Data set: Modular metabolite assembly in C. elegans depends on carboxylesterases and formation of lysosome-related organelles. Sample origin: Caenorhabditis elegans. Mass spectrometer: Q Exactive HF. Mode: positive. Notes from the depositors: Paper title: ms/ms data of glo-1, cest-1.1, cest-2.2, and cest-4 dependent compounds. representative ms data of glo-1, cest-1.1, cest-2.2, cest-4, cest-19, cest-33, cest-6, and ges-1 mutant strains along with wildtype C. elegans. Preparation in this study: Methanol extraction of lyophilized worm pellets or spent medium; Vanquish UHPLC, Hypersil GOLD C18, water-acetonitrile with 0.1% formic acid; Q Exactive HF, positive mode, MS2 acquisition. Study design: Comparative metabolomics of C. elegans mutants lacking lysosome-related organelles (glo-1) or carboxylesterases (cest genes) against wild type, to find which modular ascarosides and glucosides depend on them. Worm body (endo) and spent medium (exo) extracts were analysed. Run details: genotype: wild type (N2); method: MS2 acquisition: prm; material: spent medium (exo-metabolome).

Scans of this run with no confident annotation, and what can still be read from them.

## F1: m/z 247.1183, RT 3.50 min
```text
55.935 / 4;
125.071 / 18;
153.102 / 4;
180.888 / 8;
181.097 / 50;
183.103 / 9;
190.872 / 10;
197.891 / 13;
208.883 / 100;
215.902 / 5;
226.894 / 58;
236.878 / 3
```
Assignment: Reads as inorganic or metal-containing ion.

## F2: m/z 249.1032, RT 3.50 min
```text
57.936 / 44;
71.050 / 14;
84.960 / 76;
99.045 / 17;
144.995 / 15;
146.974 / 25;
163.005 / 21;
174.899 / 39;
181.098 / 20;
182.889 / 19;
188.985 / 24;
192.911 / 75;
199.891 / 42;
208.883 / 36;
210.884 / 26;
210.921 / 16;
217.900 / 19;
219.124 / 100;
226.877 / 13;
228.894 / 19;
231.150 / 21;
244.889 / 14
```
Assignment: Fragments with one fitting formula: 71.050 C4H7O+. No formula scored well. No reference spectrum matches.

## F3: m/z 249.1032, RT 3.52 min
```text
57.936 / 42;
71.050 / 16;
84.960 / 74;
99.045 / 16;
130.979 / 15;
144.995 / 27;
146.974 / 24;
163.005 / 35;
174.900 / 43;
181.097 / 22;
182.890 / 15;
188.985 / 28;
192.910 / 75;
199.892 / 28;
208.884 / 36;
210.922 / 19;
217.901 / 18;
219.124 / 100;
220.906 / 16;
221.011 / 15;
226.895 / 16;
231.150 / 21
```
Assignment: Fragments with one fitting formula: 71.050 C4H7O+. No formula scored well. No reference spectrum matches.

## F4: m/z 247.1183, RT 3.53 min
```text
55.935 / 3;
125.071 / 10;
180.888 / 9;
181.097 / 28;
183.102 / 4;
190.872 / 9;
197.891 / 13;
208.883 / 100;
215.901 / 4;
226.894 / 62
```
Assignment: Reads as inorganic or metal-containing ion.

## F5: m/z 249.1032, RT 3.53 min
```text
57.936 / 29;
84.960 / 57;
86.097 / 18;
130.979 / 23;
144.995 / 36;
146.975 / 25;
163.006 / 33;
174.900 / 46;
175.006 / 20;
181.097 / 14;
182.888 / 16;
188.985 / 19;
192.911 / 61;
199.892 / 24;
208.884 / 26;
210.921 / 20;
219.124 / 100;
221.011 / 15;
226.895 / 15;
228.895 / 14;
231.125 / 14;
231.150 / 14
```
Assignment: Fragments with one fitting formula: 86.097 C5H12N+. No formula scored well. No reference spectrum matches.

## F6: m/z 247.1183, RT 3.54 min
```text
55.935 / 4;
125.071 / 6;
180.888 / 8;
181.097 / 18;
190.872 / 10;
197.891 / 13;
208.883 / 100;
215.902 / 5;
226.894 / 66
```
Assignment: Reads as inorganic or metal-containing ion.

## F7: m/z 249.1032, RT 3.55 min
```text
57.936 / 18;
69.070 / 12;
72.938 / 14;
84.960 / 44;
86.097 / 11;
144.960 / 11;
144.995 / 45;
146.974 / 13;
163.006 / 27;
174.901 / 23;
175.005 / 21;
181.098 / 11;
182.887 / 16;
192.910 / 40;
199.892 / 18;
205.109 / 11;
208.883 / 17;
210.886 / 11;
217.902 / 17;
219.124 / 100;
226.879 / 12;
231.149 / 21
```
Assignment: Fragments with one fitting formula: 86.097 C5H12N+, 69.070 C5H9+. No formula scored well. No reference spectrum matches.

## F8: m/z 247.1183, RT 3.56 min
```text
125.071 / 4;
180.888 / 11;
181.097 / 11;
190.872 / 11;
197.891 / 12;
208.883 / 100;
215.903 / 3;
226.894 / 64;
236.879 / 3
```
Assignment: Reads as inorganic or metal-containing ion.

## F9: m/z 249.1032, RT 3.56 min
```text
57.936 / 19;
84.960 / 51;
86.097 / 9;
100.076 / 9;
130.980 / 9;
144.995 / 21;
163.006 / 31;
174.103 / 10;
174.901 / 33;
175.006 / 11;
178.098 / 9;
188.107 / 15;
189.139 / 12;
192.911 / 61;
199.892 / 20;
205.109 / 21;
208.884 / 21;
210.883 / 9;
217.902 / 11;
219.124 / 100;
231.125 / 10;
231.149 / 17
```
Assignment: Fragments with one fitting formula: 174.103 C10H12N3+, 100.076 C5H10NO+, 86.097 C5H12N+. No formula scored well. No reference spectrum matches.

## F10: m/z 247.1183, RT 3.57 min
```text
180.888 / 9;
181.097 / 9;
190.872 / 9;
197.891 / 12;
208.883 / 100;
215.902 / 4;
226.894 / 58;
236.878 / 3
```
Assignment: Reads as inorganic or metal-containing ion.

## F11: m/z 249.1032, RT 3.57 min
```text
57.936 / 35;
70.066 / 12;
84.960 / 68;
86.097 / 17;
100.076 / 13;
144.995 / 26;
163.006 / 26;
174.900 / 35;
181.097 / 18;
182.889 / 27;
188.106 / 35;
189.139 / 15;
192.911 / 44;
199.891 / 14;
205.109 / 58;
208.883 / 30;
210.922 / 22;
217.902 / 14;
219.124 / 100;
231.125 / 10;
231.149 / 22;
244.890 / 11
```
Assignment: Fragments with one fitting formula: 100.076 C5H10NO+, 86.097 C5H12N+, 70.066 C4H8N+. No formula scored well. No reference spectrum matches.

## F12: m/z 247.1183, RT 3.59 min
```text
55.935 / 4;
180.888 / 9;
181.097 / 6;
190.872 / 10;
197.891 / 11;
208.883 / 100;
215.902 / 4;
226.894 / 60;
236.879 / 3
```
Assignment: Reads as inorganic or metal-containing ion.

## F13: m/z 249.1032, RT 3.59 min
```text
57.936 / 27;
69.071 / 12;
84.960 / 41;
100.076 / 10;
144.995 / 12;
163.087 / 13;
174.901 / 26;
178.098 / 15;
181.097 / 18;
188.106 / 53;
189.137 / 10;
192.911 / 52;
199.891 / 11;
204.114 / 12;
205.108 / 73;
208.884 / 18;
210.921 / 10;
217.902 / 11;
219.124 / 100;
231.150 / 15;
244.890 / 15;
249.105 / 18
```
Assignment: Fragments with one fitting formula: 100.076 C5H10NO+, 69.071 C5H9+. No formula scored well. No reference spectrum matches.

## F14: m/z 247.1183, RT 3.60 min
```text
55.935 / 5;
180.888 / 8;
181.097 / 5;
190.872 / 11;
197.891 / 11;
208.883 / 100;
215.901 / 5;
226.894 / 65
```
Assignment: Reads as inorganic or metal-containing ion.

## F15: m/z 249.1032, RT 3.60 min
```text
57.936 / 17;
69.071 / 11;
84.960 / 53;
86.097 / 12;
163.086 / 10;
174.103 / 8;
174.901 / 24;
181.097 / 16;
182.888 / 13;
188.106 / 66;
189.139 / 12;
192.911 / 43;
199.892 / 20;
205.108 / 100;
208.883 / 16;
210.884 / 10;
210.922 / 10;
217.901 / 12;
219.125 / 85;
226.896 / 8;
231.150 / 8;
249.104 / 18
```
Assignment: Fragments with one fitting formula: 174.103 C10H12N3+, 86.097 C5H12N+. No formula scored well. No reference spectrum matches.

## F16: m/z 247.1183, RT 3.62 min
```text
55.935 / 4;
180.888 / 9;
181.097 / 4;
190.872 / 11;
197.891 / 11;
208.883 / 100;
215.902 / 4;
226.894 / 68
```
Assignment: Reads as inorganic or metal-containing ion.

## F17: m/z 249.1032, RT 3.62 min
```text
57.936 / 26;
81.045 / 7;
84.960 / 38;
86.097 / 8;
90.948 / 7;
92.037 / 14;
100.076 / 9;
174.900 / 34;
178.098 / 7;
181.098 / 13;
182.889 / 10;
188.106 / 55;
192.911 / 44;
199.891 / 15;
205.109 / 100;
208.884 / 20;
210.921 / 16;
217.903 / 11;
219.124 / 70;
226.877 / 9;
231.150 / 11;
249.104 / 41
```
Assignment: Fragments with one fitting formula: 100.076 C5H10NO+, 86.097 C5H12N+, 81.045 C4H5N2+. No formula scored well. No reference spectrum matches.

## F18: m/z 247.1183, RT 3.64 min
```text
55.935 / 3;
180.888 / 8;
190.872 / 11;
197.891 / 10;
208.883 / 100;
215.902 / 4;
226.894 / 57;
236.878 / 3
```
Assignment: Reads as inorganic or metal-containing ion.

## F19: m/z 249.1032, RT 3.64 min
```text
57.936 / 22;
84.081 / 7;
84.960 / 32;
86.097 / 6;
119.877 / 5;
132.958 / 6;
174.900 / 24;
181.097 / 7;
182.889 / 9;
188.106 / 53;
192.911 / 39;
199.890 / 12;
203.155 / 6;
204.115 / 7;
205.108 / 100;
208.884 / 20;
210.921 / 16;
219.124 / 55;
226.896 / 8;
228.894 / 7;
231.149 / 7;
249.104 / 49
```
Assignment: Fragments with one fitting formula: 86.097 C5H12N+, 84.081 C5H10N+. No formula scored well. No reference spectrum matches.

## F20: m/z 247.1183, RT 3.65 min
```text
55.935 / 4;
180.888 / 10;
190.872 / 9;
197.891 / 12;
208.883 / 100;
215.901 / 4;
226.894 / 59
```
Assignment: Reads as inorganic or metal-containing ion.

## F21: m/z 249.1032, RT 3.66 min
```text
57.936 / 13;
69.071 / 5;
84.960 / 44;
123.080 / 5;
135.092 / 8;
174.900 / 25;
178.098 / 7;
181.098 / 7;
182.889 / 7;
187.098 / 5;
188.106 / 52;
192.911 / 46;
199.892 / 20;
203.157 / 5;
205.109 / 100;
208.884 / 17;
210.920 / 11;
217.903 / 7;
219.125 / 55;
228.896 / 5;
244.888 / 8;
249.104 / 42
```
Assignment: Fragments with one fitting formula: 69.071 C5H9+. No formula scored well. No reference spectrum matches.

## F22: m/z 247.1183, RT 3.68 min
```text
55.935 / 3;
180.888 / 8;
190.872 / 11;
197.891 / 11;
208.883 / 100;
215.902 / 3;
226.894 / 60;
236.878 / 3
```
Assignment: Reads as inorganic or metal-containing ion.
